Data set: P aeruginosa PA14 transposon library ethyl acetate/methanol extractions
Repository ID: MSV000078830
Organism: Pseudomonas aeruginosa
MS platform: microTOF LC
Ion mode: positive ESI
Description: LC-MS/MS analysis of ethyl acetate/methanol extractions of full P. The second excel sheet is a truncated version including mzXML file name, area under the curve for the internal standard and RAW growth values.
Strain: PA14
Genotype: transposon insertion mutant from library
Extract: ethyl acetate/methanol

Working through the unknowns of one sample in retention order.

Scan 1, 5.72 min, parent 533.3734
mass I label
95.0850 11 C7H11+
107.0877 8
111.0820 8 C7H11O+
135.1166 33 C10H15+
143.1034 9
153.1272 74 C10H17O+
154.1312 13
163.1505 97
164.1523 20
171.1382 37 C10H19O2+
181.1594 100 C12H21O+
182.1608 8
199.1696 44 C12H23O2+
531.3932 13
Annotation?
Tentatively CCCCCCCCCC(CC(=O)OC(CCCCCCC)CC(=O)O)OC1OC(C)C(O)C(O)C1O or a related isomer (C28H52O9, [M+H]+). Class: Fatty Acyls. (p = 0.52).
Candidates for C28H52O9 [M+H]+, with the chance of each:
  CCCCCCCCCC(CC(=O)OC(CCCCCCC)CC(=O)O)OC1OC(C)C(O)C(O)C1O 26%
  CCCCCCCCCC(CC(=O)O)OC(=O)CC(CCCCCCC)OC1OC(C)C(O)C(O)C1O 18%
  something else 56%

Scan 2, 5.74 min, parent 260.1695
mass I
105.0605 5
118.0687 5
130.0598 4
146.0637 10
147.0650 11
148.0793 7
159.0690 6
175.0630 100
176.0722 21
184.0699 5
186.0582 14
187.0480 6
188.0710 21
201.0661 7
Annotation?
Likely calcium adduct ion: CaC15H26N+. This scan alone may not settle the call. (p = 0.66)

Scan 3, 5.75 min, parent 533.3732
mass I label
83.0878 9
93.0693 6 C7H9+
97.0643 7 C6H9O+
107.0846 14 C8H11+
109.1050 10
111.0824 8
121.0975 7
135.1151 27 C10H15+
153.1277 100 C10H17O+
154.1345 9
163.1470 59 C12H19+
171.1395 44 C10H19O2+
181.1579 92 C12H21O+
199.1694 38 C12H23O2+
What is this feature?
Tentatively CCCCCCCCCC(CC(=O)OC(CCCCCCC)CC(=O)O)OC1OC(C)C(O)C(O)C1O or a related isomer (C28H52O9, [M+H]+). Class: Fatty Acyls. (p = 0.52).
Candidates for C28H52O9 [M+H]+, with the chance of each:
  CCCCCCCCCC(CC(=O)OC(CCCCCCC)CC(=O)O)OC1OC(C)C(O)C(O)C1O 26%
  CCCCCCCCCC(CC(=O)O)OC(=O)CC(CCCCCCC)OC1OC(C)C(O)C(O)C1O 18%
  something else 56%

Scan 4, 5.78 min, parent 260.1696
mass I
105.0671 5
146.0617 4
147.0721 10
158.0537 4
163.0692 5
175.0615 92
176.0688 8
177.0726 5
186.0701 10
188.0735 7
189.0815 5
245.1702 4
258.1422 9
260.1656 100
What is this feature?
Likely calcium adduct ion: CaC15H26N+. This scan alone may not settle the call. (p = 0.69)

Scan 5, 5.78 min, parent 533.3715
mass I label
93.0697 9 C7H9+
95.0833 8
107.0860 9 C8H11+
135.1177 35 C10H15+
153.1272 100 C10H17O+
154.1293 11
163.1476 48 C12H19+
164.1487 6
171.1388 40 C10H19O2+
181.1579 83 C12H21O+
182.1624 8
189.1533 6
199.1691 28 C12H23O2+
200.1742 8
Identity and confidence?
Ion C28H53O9+, likely [M+H]+ of C28H52O9; structure open. Class: Fatty Acyls. (p = 0.98).
Candidates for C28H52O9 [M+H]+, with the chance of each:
  CCCCCCCCCC(CC(=O)O)OC(=O)CC(CCCCCCC)OC1OC(C)C(O)C(O)C1O 30%
  CCCCCCCCCC(CC(=O)OC(CCCCCCC)CC(=O)O)OC1OC(C)C(O)C(O)C1O 25%
  something else 45%

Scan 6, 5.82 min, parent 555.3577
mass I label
169.0479 3
187.0593 3
211.1302 43 C10H20NaO3+
239.1608 13 C12H24NaO3+
357.1882 36
358.1940 4
385.2153 12 C18H34NaO7+
409.2940 65
410.2924 12
555.3502 100 C28H52NaO9+ (precursor)
What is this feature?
Tentatively CCCCCCCCCC(CC(=O)O)OC(=O)CC(CCCCCCC)OC1OC(C)C(O)C(O)C1O or a related isomer (C28H52O9, [M+Na]+). Class: Fatty Acyls. (p = 0.52).
Candidates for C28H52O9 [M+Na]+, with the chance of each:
  CCCCCCCCCC(CC(=O)O)OC(=O)CC(CCCCCCC)OC1OC(C)C(O)C(O)C1O 40%
  CCCCCCCCCC(CC(=O)OC(CCCCCCC)CC(=O)O)OC1OC(C)C(O)C(O)C1O 15%
  something else 45%

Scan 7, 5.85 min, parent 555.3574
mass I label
169.0490 12
187.0626 29
211.1330 54 C12H19O3+
212.1331 21
239.1620 34
241.1652 7
270.1801 11
357.1872 65
358.1971 21
385.2210 36
386.2226 8
409.2903 100 C22H42NaO5+
410.2938 28
503.2340 7
Best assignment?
Tentatively CCCCCCCCCC(CC(=O)O)OC(=O)CC(CCCCCCC)OC1OC(C)C(O)C(O)C1O or a related isomer (C28H52O9, [M+Na]+). Class: Fatty Acyls. (p = 0.51).
Candidates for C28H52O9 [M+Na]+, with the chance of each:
  CCCCCCCCCC(CC(=O)O)OC(=O)CC(CCCCCCC)OC1OC(C)C(O)C(O)C1O 41%
  CCCCCCCCCC(CC(=O)OC(CCCCCCC)CC(=O)O)OC1OC(C)C(O)C(O)C1O 14%
  something else 45%

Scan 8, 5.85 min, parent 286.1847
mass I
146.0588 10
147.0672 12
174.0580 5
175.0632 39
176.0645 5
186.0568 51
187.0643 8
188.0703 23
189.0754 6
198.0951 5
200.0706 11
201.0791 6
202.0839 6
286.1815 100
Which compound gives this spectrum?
Likely calcium adduct ion: CaC15H29NNa+. (p = 0.79)

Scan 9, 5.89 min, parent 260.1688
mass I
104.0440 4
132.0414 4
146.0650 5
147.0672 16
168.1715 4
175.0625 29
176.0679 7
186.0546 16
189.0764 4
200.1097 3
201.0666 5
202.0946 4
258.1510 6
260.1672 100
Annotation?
Likely calcium adduct ion: CaC15H26N+. This scan alone may not settle the call. (p = 0.66)

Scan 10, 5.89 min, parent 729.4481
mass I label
169.0406 12
239.1627 13
315.1066 50
333.1255 6
343.1859 7
385.2202 14
386.2217 6
437.3264 34
438.3225 22
531.2633 22
583.3812 35 C30H56NaO9+
584.3838 13
727.4442 7
729.4444 100 C36H66NaO13+ (precursor)
What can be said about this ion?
Ion C36H66NaO13+, likely [M+Na]+ of C36H66O13; structure open. This scan alone may not settle the call. (p = 0.81).
Candidates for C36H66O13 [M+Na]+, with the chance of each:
  CCCCCCCCCC(CC(=O)O)OC(=O)CC(CCCCCCCCC)OC1OC(C)C(O)C(O)C1OC1OC(C)C(O)C(O)C1O 35%
  something else 65%

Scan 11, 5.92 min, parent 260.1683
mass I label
118.0620 5
131.0701 4
146.0621 7
147.0652 14
174.0662 4
175.0621 41
176.0673 5
177.0644 4
186.0583 20
188.0708 23 C11H10NO2+ (loss of C5H12)
190.0856 4 C11H12NO2+ (loss of C5H10)
200.1060 6 C13H14NO+ (loss of C3H8O)
204.0875 4
260.1652 100 C16H22NO2+ (precursor)
Identity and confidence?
Ion C16H22NO2+, likely [M+H]+ of C16H21NO2; structure open. (p = 0.74).
Candidates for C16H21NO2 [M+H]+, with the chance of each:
  2-heptyl-3-hydroxy-4(1H)-Quinolone, CCCCCCCc1nc2ccccc2c(O)c1O 24%
  something else 76%

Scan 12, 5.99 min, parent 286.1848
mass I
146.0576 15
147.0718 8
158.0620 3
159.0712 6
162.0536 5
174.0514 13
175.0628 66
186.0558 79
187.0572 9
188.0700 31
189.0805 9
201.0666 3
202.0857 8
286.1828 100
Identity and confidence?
Likely calcium adduct ion: CaC15H29NNa+. (p = 0.79)

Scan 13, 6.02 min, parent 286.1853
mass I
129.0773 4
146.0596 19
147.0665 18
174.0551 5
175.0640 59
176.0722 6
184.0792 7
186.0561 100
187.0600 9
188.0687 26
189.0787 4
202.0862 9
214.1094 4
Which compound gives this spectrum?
Likely calcium adduct ion: CaC15H29NNa+. (p = 0.79)

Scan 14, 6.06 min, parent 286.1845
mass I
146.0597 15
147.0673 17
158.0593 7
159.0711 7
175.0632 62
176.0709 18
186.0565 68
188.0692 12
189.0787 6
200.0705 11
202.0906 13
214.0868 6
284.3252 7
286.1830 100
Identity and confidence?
Likely calcium adduct ion: CaC15H29NNa+. (p = 0.79)

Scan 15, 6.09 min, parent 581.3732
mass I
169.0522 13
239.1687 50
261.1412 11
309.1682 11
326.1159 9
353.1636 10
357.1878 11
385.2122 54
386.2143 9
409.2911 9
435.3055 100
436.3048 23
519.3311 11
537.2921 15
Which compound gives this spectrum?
Ion formula probably C30H54NaO9+. This scan alone may not settle the call.

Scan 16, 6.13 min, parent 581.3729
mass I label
239.1632 100
240.1757 11
257.1701 12 C12H26NaO4+
293.1853 16
328.3297 12
336.2070 17
363.2607 13
383.2001 15 C18H32NaO7+
385.2162 89 C18H34NaO7+
435.3044 53 C24H44NaO5+
436.3038 40
438.3923 18
493.1882 13
579.4421 17
Which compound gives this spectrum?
Ion C30H54NaO9+, likely [M+Na]+ of C30H54O9; structure open. Class: Fatty Acyls. This scan alone may not settle the call. (p = 0.87).
Candidates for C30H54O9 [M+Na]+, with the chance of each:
  CCCCCCCC=CC(CC(=O)O)OC(=O)CC(CCCCCCCCC)OC1OC(C)C(O)C(O)C1O (in silico) 11%
  CCCCCCC=CCCCC(CC(=O)OC(CCCCCCC)CC(=O)O)OC1OC(C)C(O)C(O)C1O 4%
  something else 85%

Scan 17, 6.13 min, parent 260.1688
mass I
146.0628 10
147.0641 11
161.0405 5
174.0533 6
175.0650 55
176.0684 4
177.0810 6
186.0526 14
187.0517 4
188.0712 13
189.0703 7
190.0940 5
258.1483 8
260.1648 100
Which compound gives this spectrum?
Ion C16H22NO2+, likely [M+H]+ of C16H21NO2; structure open.

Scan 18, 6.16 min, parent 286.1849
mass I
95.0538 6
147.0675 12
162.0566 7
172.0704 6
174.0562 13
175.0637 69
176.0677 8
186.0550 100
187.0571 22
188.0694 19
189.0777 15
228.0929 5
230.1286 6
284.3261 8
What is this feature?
Likely calcium adduct ion: CaC15H29NNa+. (p = 0.79)

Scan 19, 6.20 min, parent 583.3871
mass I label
187.0753 8 C12H11O2+
239.1637 23
313.3645 8
357.1778 16
371.1286 9 C15H24NaO9+
385.2230 54
386.2231 11
435.2817 12
437.3206 33 C24H46NaO5+
438.3306 13
533.2398 11
581.3511 12
581.4880 8
583.3826 100 C30H56NaO9+ (precursor)
What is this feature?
Ion C30H56NaO9+, likely [M+Na]+ of C30H56O9; structure open. This scan alone may not settle the call. (p = 0.81).
Candidates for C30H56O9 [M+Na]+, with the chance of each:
  CCCCCCCCCC(CC(=O)O)OC(=O)CC(CCCCCCCCC)OC1OC(C)C(O)C(O)C1O 40%
  something else 60%

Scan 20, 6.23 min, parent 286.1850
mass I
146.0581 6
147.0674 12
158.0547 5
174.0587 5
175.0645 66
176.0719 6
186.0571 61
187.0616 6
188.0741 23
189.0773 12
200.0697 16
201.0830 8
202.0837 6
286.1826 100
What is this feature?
Likely calcium adduct ion: CaC15H29NNa+. (p = 0.79)

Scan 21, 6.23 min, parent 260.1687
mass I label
104.0640 3
130.0427 3
146.0551 6
147.0737 6
159.0660 11
162.0544 6 C9H8NO2+ (loss of C7H14)
175.0642 66
176.0698 5
186.0792 5
188.0707 11 C11H10NO2+ (loss of C5H12)
258.1572 6
260.1650 100 C16H22NO2+ (precursor)
Annotation?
Ion C16H22NO2+, likely [M+H]+ of C16H21NO2; structure open. (p = 0.75).
Candidates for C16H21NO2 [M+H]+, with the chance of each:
  2-heptyl-3-hydroxy-4(1H)-Quinolone, CCCCCCCc1nc2ccccc2c(O)c1O 24%
  something else 76%

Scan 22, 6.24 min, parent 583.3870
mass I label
169.0496 6 C8H9O4+
219.1632 7
239.1685 25
315.2181 6 C17H31O5+
340.3006 7
385.2196 20
386.2235 7
413.2464 10 C20H38NaO7+
414.2607 8
437.3243 44 C24H46NaO5+
438.3348 10
439.3348 8 C24H48NaO5+
467.3380 8
583.3856 100 C30H56NaO9+ (precursor)
Best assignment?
Ion C30H56NaO9+, likely [M+Na]+ of C30H56O9; structure open. This scan alone may not settle the call. (p = 0.80).
Candidates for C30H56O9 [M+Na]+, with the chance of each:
  CCCCCCCCCC(CC(=O)O)OC(=O)CC(CCCCCCCCC)OC1OC(C)C(O)C(O)C1O 36%
  something else 64%

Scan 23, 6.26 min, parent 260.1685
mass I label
130.0641 16 C9H8N+
133.0542 9
144.0817 5 C10H10N+
146.0624 21
147.0679 10
162.0620 5
175.0640 52
176.0681 12
186.0542 15
188.0724 9 C11H10NO2+ (loss of C5H12)
201.0849 6
244.1740 5
258.1431 5
260.1676 100
What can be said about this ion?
Ion C16H22NO2+, likely [M+H]+ of C16H21NO2; structure open. (p = 0.73).
Candidates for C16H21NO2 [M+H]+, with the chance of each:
  2-heptyl-3-hydroxy-4(1H)-Quinolone, CCCCCCCc1nc2ccccc2c(O)c1O 24%
  something else 76%

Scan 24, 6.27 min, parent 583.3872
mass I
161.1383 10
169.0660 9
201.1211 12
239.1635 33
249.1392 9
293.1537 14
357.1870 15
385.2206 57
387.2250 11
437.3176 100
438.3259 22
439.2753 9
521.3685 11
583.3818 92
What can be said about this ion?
Ion formula probably C30H56NaO9+. This scan alone may not settle the call.

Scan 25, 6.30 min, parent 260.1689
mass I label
132.0485 5
133.0539 4
146.0590 8 C9H8NO+
147.0671 17
159.0410 5
161.0488 5
174.0576 5
175.0633 40
176.0648 3
186.0532 10
187.0457 5
188.0702 14 C11H10NO2+ (loss of C5H12)
189.0768 4
260.1650 100 C16H22NO2+ (precursor)
What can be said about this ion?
Ion C16H22NO2+, likely [M+H]+ of C16H21NO2; structure open. (p = 0.75).
Candidates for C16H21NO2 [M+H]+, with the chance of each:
  2-heptyl-3-hydroxy-4(1H)-Quinolone, CCCCCCCc1nc2ccccc2c(O)c1O 24%
  something else 76%

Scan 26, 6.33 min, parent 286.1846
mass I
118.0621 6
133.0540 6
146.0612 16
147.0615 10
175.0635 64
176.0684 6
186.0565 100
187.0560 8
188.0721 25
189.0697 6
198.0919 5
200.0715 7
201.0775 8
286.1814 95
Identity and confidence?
Likely calcium adduct ion: CaC15H29NNa+. (p = 0.79)

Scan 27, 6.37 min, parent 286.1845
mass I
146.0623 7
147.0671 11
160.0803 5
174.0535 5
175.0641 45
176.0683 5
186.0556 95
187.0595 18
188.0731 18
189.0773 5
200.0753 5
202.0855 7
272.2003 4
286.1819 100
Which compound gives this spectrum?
Likely calcium adduct ion: CaC15H29NNa+. (p = 0.79)

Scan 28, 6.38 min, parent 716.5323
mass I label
111.1173 8 C8H15+
121.1013 8 C9H13+
137.1289 7
151.1440 7
153.1252 8
177.1582 7
237.2235 10 C16H29O+
265.2533 8 C18H33O+
280.2593 13
339.2896 13 C21H39O3+
419.2567 8 C21H40O6P+
575.4998 100 C37H67O4+
576.5111 36 C33H71NO4P+
577.5286 18
What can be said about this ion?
Ion formula probably C39H75NO8P+. Class: Glycerophospholipids. This scan alone may not settle the call. (p = 0.86)

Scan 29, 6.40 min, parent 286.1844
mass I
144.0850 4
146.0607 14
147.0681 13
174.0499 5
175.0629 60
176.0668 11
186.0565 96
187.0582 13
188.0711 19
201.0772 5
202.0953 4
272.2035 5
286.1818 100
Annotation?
Likely calcium adduct ion: CaC15H29NNa+. (p = 0.79)
